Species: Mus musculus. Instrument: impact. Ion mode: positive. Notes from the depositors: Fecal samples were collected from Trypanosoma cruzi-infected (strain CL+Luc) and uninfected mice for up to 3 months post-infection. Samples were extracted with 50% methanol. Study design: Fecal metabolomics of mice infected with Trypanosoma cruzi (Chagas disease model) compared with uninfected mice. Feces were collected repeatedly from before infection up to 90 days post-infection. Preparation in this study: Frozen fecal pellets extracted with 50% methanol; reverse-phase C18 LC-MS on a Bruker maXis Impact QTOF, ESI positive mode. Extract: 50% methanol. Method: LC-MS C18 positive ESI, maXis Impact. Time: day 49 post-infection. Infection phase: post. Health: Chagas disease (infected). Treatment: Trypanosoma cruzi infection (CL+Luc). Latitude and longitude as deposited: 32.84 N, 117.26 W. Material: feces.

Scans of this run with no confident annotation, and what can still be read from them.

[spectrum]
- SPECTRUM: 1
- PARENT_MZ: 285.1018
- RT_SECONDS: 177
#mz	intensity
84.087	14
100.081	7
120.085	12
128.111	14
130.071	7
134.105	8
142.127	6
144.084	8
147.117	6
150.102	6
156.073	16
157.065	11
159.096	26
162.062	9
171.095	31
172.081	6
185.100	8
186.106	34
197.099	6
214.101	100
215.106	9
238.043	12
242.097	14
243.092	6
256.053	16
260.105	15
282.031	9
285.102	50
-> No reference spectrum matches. Formula: undetermined. Precursor loses HNCO to 242.097. By mass alone: 147.117 C11H15+.

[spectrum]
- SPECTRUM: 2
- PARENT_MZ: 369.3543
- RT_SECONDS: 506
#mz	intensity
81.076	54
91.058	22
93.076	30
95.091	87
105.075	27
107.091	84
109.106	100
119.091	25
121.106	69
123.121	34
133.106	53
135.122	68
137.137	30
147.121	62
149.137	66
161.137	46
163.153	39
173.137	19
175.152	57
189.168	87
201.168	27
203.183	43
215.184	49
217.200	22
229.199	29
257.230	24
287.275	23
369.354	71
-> Ion formula C27H45+; adduct and structure open. A better scan would help confirm this. Some main peaks are unassigned, so the spectrum may be mixed.

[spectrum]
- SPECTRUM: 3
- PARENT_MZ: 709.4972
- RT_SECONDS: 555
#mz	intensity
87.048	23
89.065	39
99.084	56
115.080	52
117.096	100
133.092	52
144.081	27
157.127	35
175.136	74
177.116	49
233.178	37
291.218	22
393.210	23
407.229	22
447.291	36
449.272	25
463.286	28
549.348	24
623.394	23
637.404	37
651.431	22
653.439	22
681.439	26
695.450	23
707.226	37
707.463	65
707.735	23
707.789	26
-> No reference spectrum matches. Formula: undetermined. Precursor loses C4H8 to 653.439. By mass alone: 144.081 C10H10N+.
